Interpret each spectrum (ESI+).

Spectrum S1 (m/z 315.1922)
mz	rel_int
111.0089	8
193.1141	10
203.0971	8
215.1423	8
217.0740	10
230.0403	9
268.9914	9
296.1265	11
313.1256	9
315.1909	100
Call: Composition C18H28NaO3+; not identified further. Another ion of the same compound would help confirm this. RT 6.5 min.

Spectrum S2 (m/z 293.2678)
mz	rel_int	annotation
111.1162	78	C8H15+
112.1172	9
129.1254	100	C8H17O+
141.0785	8
147.1343	12
182.8936	8
188.0996	9
222.0826	9
257.1645	8
275.1627	9
Call: Composition C16H37O4+; not identified further. A better scan would help confirm this. RT 1.8 min.

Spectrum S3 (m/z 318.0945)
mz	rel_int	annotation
257.0678	25
275.0698	9
285.0597	34
286.0811	10
288.0511	11	C14H10NO6+ (loss of C2H6)
302.0631	10	C15H12NO6+ (loss of CH4)
303.0744	17
305.0850	9
307.1486	12
318.0940	100	C16H16NO6+ (precursor)
Call: C16H16NO6+; most likely C16H15NO6 as [M+H]+. No structure assigned. A better scan would help confirm this. RT 4.4 min.
Possible structures for C16H15NO6 [M+H]+ (probability): 1,5,6-trihydroxy-2,3-dimethoxy-10-methylacridin-9-one, COc1cc2c(c(O)c1OC)c(=O)c1ccc(O)c(O)c1n2C, p=0.08; 1,3,6-trihydroxy-2,5-dimethoxy-10-methylacridin-9-one, COc1c(O)cc2c(c1O)c(=O)c1ccc(O)c(OC)c1n2C, p=0.05; COc1ccc2c(=O)c3c(O)cc(OC)c(O)c3n(C)c2c1O, p=0.05; other, p=0.82

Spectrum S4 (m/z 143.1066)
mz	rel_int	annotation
81.0674	9
83.0850	7	C6H11+ (loss of C2H4O2)
95.0861	12	C7H11+ (loss of CH4O2)
107.0827	16
113.0962	37	C7H13O+ (loss of CH2O)
113.9645	6
125.0957	100	C8H13O+ (loss of H2O)
127.0736	9	C7H11O2+ (loss of CH4)
134.0757	13
143.1042	27
Call: C8H15O2+; most likely C8H14O2 as [M+H]+. No structure assigned. A better scan would help confirm this. RT 1.7 min.
Possible structures for C8H14O2 [M+H]+ (probability): CCCC1CCCC(=O)O1, p=0.12; (4-methyl-7-oxabicyclo[2.2.1]heptan-1-yl)methanol, CC12CCC(CO)(CC1)O2, p=0.05; 2-oxabicyclo[3.3.1]nonan-5-ol, OC12CCCC(C1)OCC2, p=0.04; other, p=0.79

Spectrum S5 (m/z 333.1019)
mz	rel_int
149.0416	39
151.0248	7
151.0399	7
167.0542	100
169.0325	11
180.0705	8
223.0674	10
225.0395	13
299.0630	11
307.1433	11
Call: Likely siloxane background ion. A better scan would help confirm this. RT 2.4 min.

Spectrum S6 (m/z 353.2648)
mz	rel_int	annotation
121.0999	11	C9H13+
150.1425	11
243.2101	18	C18H27+
261.2221	100	C18H29O+ (loss of C3H8O3)
262.2250	20
263.2336	11	C18H31O+ (loss of C3H6O3)
297.2055	11	C17H29O4+ (loss of C4H8)
335.2578	13	C21H35O3+ (loss of H2O)
351.2129	21
353.2676	44	C21H37O4+ (precursor)
Call: Tentative composition C21H37O4+. A better scan would help confirm this. RT 6.7 min.

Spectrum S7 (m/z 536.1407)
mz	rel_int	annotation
163.0446	7
230.0450	9	C12H8NO4+
250.0972	7
273.0606	35	C11H13O8+
274.0718	16	C14H12NO5+
288.0845	100	C15H14NO5+
289.0911	28	C12H17O8+
369.1251	9
377.1838	7
536.1411	80	C24H26NO13+ (precursor)
Call: Tentative composition C24H26NO13+. A better scan would help confirm this. RT 3.6 min.

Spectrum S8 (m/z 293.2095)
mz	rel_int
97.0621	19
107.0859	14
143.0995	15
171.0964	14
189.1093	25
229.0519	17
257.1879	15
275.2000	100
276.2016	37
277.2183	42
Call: Composition C18H29O3+; not identified further. A better scan would help confirm this. RT 5.9 min.

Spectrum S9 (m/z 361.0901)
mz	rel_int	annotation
197.0078	11	C8H5O6+
302.1046	8
303.0483	9	C15H11O7+ (loss of C3H6O)
313.0341	31	C16H9O7+ (loss of C2H8O)
328.0654	16
331.0454	34	C16H11O8+ (loss of C2H6)
332.0435	10
347.0696	10
359.0528	11
361.0900	100	C18H17O8+ (precursor)
Call: C18H17O8+; most likely C18H16O8 as [M+H]+. No structure assigned. RT 4.5 min.

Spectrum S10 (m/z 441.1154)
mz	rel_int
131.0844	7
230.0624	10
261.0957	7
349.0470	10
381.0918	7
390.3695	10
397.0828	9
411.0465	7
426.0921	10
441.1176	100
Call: Tentative composition C21H22NaO9+. A better scan would help confirm this. RT 5.7 min.

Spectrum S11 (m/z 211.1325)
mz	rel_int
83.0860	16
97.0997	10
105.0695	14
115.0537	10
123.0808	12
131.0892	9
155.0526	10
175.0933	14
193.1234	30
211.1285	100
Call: No confident match or formula. RT 3.1 min.

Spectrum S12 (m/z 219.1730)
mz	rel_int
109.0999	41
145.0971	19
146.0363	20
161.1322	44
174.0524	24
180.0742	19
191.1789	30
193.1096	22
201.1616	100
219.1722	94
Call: Tentative composition C15H23O+. Some main peaks are unassigned, so the spectrum may be mixed. RT 5.8 min.

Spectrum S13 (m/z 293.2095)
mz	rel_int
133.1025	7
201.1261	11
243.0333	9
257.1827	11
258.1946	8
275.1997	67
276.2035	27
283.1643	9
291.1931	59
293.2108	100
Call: Composition C18H29O3+; not identified further. A better scan would help confirm this. RT 6.5 min.

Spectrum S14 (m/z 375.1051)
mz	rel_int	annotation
225.0585	7	C7H13O8+
271.0670	5
286.0781	18
325.1195	10
342.0743	18
345.0575	9	C17H13O8+ (loss of C2H6)
359.0838	8
360.0859	35
373.2111	5
375.1051	100	C19H19O8+ (precursor)
Call: Composition C19H19O8+; not identified further. A better scan would help confirm this. RT 4.4 min.
Possible structures for C19H18O8 [M+H]+ (probability): Diplotrin A, COc1cc(O)c(-c2oc3c(OC)c(OC)ccc3c(=O)c2OC)cc1O, p=0.05; 5,3'-Dihydroxy-7,2',4',5'-tetramethoxyflavone, COc1cc(O)c2c(=O)cc(-c3cc(OC)c(OC)c(O)c3OC)oc2c1, p=0.03; COc1cc(O)c2c(=O)cc(-c3cc(OC)c(O)c(OC)c3OC)oc2c1, p=0.03; other, p=0.89

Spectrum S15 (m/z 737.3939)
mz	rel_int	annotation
471.3326	9
489.3389	8
633.3772	5
651.3919	9	C40H51N4O4+ (loss of C3H2O3)
693.4030	39	C42H53N4O5+ (loss of CO2)
694.4086	18
695.4070	4
733.4415	4
734.4427	7
737.3916	100
Call: Tentative composition C43H53N4O7+. A better scan would help confirm this. RT 4.7 min.

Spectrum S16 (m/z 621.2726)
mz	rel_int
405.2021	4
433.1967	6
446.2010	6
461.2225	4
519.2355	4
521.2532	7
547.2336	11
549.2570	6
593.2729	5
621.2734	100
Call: Precursor loses CO to 593.2729. RT 9.3 min.

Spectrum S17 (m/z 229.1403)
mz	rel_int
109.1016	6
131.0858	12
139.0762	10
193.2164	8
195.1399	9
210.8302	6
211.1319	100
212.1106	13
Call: Unknown. RT 3.1 min.

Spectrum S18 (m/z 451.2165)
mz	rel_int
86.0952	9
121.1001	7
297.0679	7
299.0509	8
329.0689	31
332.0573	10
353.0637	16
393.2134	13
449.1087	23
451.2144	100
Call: Not annotated. RT 2.0 min.

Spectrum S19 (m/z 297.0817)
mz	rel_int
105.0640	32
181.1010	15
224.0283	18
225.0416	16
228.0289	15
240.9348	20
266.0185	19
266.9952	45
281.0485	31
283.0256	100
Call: No confident match or formula. RT 6.6 min.

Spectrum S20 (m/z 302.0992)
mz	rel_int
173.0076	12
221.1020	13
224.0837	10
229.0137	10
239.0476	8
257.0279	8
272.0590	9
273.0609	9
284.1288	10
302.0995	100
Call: Tentative composition C16H16NO5+. A better scan would help confirm this. RT 5.0 min.

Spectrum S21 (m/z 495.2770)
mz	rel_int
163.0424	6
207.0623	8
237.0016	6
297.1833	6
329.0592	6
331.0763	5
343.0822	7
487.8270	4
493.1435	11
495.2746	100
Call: Tentative composition C21H44NaO11+. Another ion of the same compound would help confirm this. RT 2.6 min.

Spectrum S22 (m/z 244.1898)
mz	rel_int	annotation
111.0759	7
125.0961	7	C8H13O+
139.1495	10
163.1491	12	C12H19+ (loss of CH7NO3)
180.1771	7
181.1765	7
198.1944	7
226.1783	100	C13H24NO2+ (loss of H2O)
227.1657	10
237.0367	10
Call: [M+H]+ of C13H25NO3; probably N-Undecanoylglycine, CCCCCCCCCCC(=O)NCC(=O)O or a near isomer. RT 4.3 min.
Possible structures for C13H25NO3 [M+H]+ (probability): N-Undecanoylglycine, CCCCCCCCCCC(=O)NCC(=O)O, p=0.77; other, p=0.23

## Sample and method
Organism: Citrus sinensis
Acquired on: maXis 4G
This injection: extract: ethanol (100%); material: leaf
Data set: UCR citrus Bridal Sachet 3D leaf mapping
Keywords: citrus, orange, HLB, greening, leaf
